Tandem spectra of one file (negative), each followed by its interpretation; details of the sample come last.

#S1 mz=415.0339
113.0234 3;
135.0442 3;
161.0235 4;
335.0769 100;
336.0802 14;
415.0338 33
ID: Ion C16H15O11S-, likely [M-H]- of C16H16O11S; structure open. A better scan would help confirm this. CE 25.
Peak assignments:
  m/z 161.0235 C9H5O3-
  m/z 335.0769 C16H15O8-
  m/z 415.0338 C16H15O11S- (precursor)

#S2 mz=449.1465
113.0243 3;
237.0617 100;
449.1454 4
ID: Ion formula probably C22H25O10-. CE 20.
Peak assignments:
  m/z 237.0617 C8H13O8-
  m/z 449.1454 C22H25O10- (precursor)

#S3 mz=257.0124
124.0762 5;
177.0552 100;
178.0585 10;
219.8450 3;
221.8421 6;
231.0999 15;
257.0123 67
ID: Ion C10H9O6S-, likely [M-H]- of C10H10O6S; structure open. CE 20.
Peak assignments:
  m/z 177.0552 C10H9O3-
  m/z 257.0123 C10H9O6S- (precursor)

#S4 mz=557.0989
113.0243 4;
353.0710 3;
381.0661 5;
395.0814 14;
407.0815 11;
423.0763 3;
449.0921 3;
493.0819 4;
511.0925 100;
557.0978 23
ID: Mass differences fit CH2O2 to 511.0925. Formula: undetermined. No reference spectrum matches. CE 20.

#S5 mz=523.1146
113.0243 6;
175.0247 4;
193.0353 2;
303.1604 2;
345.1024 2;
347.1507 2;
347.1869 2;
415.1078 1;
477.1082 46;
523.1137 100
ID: Mass differences fit CH2O2 to 477.1082. By mass alone: 113.0243 C5H5O3-. Tentative formulas, best first: C20H27O14S- (score 0.34, explains 94%). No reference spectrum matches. CE 20.

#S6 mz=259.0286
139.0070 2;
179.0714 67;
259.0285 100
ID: Ion C10H11O6S-, likely [M-H]- of C10H12O6S; structure open. CE 15.
Peak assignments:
  m/z 179.0714 C10H11O3-
  m/z 259.0285 C10H11O6S- (precursor)

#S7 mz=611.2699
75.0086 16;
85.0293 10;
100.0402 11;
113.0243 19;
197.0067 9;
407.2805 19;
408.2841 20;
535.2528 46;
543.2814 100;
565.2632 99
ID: Ion formula probably C30H43O13-. CE 40.
Peak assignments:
  m/z 75.0086 C2H3O3-
  m/z 85.0293 C4H5O2-
  m/z 113.0243 C5H5O3-
  m/z 407.2805 C24H39O5-
  m/z 535.2528 C28H39O10-
  m/z 565.2632 C29H41O11-

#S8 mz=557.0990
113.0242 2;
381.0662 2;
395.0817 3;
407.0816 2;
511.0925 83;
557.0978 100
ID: Mass differences fit CH2O2 to 511.0925. Tentative formulas, best first: C23H25O14S- (score 0.17, explains 95%). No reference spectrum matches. CE 15.

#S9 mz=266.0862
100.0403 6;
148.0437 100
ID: [M-H]- of C13H17NO3S, probably N-phenylacetyl-methionine, CSCCC(NC(=O)Cc1ccccc1)C(=O)O. Likely class: Carboxylic acids and derivatives. CE 30.
Peak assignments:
  m/z 100.0403 C4H6NO2-
  m/z 148.0437 C5H10NO2S- from *NC(CCSC)C(=O)O
Ranked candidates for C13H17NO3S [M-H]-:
  89% N-phenylacetyl-methionine, CSCCC(NC(=O)Cc1ccccc1)C(=O)O
  11% none of these

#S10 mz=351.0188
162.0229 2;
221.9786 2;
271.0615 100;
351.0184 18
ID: Ion formula probably C15H11O8S-. CE 20.
Peak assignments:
  m/z 271.0615 C15H11O5-
  m/z 351.0184 C15H11O8S- (precursor)
Ranked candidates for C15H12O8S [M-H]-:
  10% Alternariol 5-O-methyl ether-4'-O-sulfate, COc1cc(O)c2c(=O)oc3cc(OS(=O)(=O)O)cc(C)c3c2c1
  90% none of these

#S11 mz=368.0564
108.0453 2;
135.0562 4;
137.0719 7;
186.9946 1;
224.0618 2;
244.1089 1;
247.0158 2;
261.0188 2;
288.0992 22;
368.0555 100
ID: Mass differences fit SO3 to 288.0992. Tentative formulas, best first: C14H14N3O7S- (score 0.75, explains 95%). If right, neutral C14H15N3O7S, [M-H]-. If C14H14N3O7S-: fragments: 288.0992 C14H14N3O4-, 261.0188 C8H9N2O6S-, 244.1089 C13H14N3O2-, 137.0719 C7H9N2O-, 135.0562 C7H7N2O-, 108.0453 C6H6NO-. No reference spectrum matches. CE 15.

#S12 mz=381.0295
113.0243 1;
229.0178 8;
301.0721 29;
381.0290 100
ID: Ion C16H13O9S-, likely [M-H]- of C16H14O9S; structure open. CE 20.
Peak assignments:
  m/z 229.0178 C9H9O5S-
  m/z 301.0721 C16H13O6-
  m/z 381.0290 C16H13O9S- (precursor)

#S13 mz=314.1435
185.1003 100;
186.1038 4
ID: Ion C15H24NO4S-, likely [M-H]- of C15H25NO4S; structure open. CE 30.
Peak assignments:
  m/z 185.1003 C10H17OS-

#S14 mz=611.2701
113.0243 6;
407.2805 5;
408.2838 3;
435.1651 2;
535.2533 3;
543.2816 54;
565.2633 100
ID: Ion formula probably C30H43O13-. CE 30.
Peak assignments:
  m/z 113.0243 C5H5O3-
  m/z 407.2805 C24H39O5-
  m/z 565.2633 C29H41O11-

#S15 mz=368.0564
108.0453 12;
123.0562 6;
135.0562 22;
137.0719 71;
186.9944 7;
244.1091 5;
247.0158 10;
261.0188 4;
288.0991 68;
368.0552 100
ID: Mass differences fit SO3 to 288.0991. Tentative formulas, best first: C15H15FN3O3S2- (score 0.62, explains 90%); C14H14N3O7S- (score 0.37, explains 97%). If right, neutral C15H16FN3O3S2, [M-H]-. If C15H15FN3O3S2-: assigned ions: 288.0991 C15H15FN3S-, 261.0188 C9H10FN2O2S2-, 135.0562 C7H7N2O-, 123.0562 C6H7N2O-, 108.0453 C6H6NO-. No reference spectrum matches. CE 20.

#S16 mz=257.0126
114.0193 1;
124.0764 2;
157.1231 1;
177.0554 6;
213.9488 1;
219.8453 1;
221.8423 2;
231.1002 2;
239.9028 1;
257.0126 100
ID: Ion C10H9O6S-, likely [M-H]- of C10H10O6S; structure open. CE 10.

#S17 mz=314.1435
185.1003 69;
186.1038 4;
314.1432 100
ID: Ion C15H24NO4S-, likely [M-H]- of C15H25NO4S; structure open. CE 10.
Peak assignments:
  m/z 185.1003 C10H17OS-
  m/z 314.1432 C15H24NO4S- (precursor)

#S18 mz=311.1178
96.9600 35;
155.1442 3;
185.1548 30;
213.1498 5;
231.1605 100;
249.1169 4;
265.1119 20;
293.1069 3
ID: Ion formula probably C12H23O7S-. CE 40.
Peak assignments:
  m/z 96.9600 HO4S-
  m/z 185.1548 C11H21O2-
  m/z 213.1498 C12H21O3-
  m/z 231.1605 C12H23O4-
  m/z 249.1169 C11H21O4S-
  m/z 265.1119 C11H21O5S-

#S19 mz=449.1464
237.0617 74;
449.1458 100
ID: Ion formula probably C22H25O10-. CE 10.
Peak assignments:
  m/z 237.0617 C8H13O8-
  m/z 449.1458 C22H25O10- (precursor)

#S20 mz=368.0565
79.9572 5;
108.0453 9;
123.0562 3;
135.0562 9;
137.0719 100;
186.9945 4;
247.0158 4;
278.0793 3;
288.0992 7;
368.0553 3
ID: Tentative formulas, best first: C14H14N3O7S- (score 0.64, explains 98%). If right, neutral C14H15N3O7S, [M-H]-. If C14H14N3O7S-: fragment formulas: 288.0992 C14H14N3O4-, 137.0719 C7H9N2O-, 135.0562 C7H7N2O-, 108.0453 C6H6NO-. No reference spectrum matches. CE 30.

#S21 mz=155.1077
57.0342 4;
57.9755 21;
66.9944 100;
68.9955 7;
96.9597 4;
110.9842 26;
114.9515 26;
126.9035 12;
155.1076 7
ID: Ion formula probably C9H15O2-. Much of the strong signal is not assigned to this ion. CE 40.

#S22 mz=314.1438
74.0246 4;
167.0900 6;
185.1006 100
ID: Ion C15H24NO4S-, likely [M-H]- of C15H25NO4S; structure open. CE 40.
Peak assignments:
  m/z 167.0900 C10H15S-
  m/z 185.1006 C10H17OS-

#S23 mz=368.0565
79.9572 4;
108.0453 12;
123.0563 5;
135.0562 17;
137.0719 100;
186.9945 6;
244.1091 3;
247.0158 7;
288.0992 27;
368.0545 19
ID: Mass differences fit SO3 to 288.0992. Tentative formulas, best first: C15H15FN3O3S2- (score 0.63, explains 97%); C14H14N3O7S- (score 0.37, explains 100%). If right, neutral C15H16FN3O3S2, [M-H]-. If C15H15FN3O3S2-: assigned ions: 288.0992 C15H15FN3S-, 135.0562 C7H7N2O-, 108.0453 C6H6NO-. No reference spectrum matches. CE 25.

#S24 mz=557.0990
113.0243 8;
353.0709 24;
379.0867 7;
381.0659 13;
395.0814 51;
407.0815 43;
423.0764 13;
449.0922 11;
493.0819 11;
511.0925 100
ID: Mass differences fit CH2O2 to 511.0925, CH2O2 + H2O to 493.0819, C6H8O6 to 381.0659. Tentative formulas, best first: C19H25O19- (score 0.51, explains 98%); C23H25O14S- (score 0.13, explains 100%). If C19H25O19-: assigned ions: 511.0925 C18H23O17-, 493.0819 C18H21O16-, 449.0922 C17H21O14-, 423.0764 C15H19O14-, 407.0815 C15H19O13-, 395.0814 C14H19O13-, 381.0659 C13H17O13-, 379.0867 C14H19O12-, 353.0709 C12H17O12-, 113.0243 C5H5O3-. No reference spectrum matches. CE 25.

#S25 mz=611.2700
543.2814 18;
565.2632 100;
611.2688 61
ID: Ion formula probably C30H43O13-. CE 15.
Peak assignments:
  m/z 565.2632 C29H41O11-
  m/z 611.2688 C30H43O13- (precursor)

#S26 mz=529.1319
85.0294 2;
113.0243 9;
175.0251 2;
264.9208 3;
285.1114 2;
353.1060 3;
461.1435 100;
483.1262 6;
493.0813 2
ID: Tentative formulas, best first: C23H30O10PS- (score 0.60, explains 93%). If C23H30O10PS-: assigned ions: 483.1262 C22H28O8PS-, 113.0243 C5H5O3-. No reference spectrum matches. CE 30.

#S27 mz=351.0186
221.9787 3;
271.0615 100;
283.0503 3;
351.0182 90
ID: Ion formula probably C15H11O8S-. CE 15.
Peak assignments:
  m/z 271.0615 C15H11O5-
  m/z 351.0182 C15H11O8S- (precursor)
Ranked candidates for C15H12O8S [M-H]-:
  10% Alternariol 5-O-methyl ether-4'-O-sulfate, COc1cc(O)c2c(=O)oc3cc(OS(=O)(=O)O)cc(C)c3c2c1
  90% none of these

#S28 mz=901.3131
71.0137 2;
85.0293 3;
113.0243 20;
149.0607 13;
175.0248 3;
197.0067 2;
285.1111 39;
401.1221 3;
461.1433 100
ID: Ion formula probably C42H54NaO20-. Another ion of the same compound would help confirm this. CE 40.
Peak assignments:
  m/z 113.0243 C5H5O3-
  m/z 149.0607 C9H9O2-

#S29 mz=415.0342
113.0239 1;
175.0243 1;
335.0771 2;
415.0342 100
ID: Ion C16H15O11S-, likely [M-H]- of C16H16O11S; structure open. CE 10.
Peak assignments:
  m/z 113.0239 C5H5O3-
  m/z 175.0243 C6H7O6-
  m/z 335.0771 C16H15O8-
  m/z 415.0342 C16H15O11S- (precursor)

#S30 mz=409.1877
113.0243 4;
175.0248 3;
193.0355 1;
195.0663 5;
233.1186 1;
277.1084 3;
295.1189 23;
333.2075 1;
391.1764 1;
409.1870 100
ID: Ion formula probably C21H29O8-. CE 15.
Peak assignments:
  m/z 113.0243 C5H5O3-
  m/z 175.0248 C6H7O6-
  m/z 193.0355 C6H9O7-
  m/z 195.0663 C10H11O4-
  m/z 233.1186 C14H17O3-
  m/z 277.1084 C15H17O5-
  m/z 295.1189 C15H19O6-
  m/z 409.1870 C21H29O8- (precursor)
Ranked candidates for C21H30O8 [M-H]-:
  15% AR-1C4972, CC1CCC2C(C(=O)OC3OC(C(=O)O)C(O)C(O)C3O)=CC3CC(C)(C)CC132
  85% none of these

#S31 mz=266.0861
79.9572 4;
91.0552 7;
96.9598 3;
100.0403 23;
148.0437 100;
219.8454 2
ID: [M-H]- of C13H17NO3S, probably N-phenylacetyl-methionine, CSCCC(NC(=O)Cc1ccccc1)C(=O)O. Likely class: Carboxylic acids and derivatives. CE 40.
Peak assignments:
  m/z 91.0552 C7H7- from *Cc1ccccc1
  m/z 100.0403 C4H6NO2-
  m/z 148.0437 C5H10NO2S- from *NC(CCSC)C(=O)O
Ranked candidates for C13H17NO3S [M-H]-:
  89% N-phenylacetyl-methionine, CSCCC(NC(=O)Cc1ccccc1)C(=O)O
  11% none of these

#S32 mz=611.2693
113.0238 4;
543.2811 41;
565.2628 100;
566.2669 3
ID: Mass differences fit CH2O2 to 565.2628. Tentative formulas, best first: C25H43N2O15- (score 0.42, explains 100%). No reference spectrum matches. CE 25.

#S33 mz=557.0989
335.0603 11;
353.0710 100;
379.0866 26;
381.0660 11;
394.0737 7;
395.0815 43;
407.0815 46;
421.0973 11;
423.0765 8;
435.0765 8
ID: Mass differences fit C6H8O6 to 381.0660. Tentative formulas, best first: C19H25O19- (score 0.26, explains 98%). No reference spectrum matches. CE 40.

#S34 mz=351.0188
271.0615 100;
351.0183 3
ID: Ion formula probably C15H11O8S-. CE 25.
Peak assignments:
  m/z 271.0615 C15H11O5-
  m/z 351.0183 C15H11O8S- (precursor)
Ranked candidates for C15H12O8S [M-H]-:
  10% Alternariol 5-O-methyl ether-4'-O-sulfate, COc1cc(O)c2c(=O)oc3cc(OS(=O)(=O)O)cc(C)c3c2c1
  90% none of these

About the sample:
Species named by the depositors: Homo sapiens
Study: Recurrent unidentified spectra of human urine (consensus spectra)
